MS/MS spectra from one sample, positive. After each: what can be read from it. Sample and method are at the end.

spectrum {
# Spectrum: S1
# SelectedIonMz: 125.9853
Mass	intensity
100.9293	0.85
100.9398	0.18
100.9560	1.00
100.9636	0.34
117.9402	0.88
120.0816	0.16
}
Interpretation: Reads as inorganic or metal-containing ion. Elutes at 152 s.

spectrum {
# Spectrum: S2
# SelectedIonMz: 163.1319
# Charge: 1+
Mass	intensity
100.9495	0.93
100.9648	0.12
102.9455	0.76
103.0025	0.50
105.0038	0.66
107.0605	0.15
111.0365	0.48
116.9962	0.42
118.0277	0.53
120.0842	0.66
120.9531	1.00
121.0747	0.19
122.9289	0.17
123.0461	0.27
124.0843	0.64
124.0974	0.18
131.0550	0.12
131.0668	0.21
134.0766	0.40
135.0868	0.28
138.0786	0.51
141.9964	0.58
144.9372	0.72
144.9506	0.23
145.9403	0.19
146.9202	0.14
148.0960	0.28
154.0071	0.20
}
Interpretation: No confident match or formula. Elutes at 189 s.

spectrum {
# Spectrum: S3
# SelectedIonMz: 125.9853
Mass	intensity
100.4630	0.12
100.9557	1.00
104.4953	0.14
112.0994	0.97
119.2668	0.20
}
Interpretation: Reads as inorganic or metal-containing ion. A better scan would help confirm this. Elutes at 524 s.

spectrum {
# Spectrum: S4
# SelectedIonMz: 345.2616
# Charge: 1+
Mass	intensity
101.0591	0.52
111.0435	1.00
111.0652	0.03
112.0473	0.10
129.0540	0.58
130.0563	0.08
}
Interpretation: Formula candidates: C19H37O5+ (57% of fragment height). Elutes at 573 s.

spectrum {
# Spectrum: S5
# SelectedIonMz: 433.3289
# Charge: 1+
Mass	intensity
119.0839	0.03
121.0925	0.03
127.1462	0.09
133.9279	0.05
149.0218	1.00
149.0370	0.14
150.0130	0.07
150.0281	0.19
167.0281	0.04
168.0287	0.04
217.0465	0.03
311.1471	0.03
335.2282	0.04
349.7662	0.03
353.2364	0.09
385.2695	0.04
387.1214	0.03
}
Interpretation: Likely formula C27H44O4 ([M+H]+, ion C27H45O4+). Class: Benzene and substituted derivatives. Elutes at 590 s.
Structure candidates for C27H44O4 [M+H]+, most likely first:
- 2-O-decyl 1-O-nonyl benzene-1,2-dicarboxylate, CCCCCCCCCCOC(=O)c1ccccc1C(=O)OCCCCCCCCC, p=15%
- 1-O-decyl 2-O-(7-methyloctyl) benzene-1,2-dicarboxylate, CCCCCCCCCCOC(=O)c1ccccc1C(=O)OCCCCCCC(C)C, p=5%
- other, p=80%
Assigned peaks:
- m/z 149.0218 C8H5O3+
- m/z 127.1462 C9H19+

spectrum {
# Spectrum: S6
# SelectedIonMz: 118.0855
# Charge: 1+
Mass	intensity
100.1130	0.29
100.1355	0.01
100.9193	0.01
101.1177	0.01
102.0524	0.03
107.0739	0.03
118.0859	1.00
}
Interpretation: Tentative composition C5H12NO2+. A better scan would help confirm this. Elutes at 624 s.

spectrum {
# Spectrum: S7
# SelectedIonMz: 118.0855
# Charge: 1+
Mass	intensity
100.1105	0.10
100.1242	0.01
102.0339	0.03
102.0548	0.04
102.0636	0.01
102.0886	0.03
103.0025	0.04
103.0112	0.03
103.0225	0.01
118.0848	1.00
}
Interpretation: Tentative composition C5H12NO2+. Elutes at 999 s.

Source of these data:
Source given for the study: Environmental
MS platform: Agilent 6545 LC/Q-TOF
Treatment: nicardipine
Material: ex vivo human gut microbiome community
Project: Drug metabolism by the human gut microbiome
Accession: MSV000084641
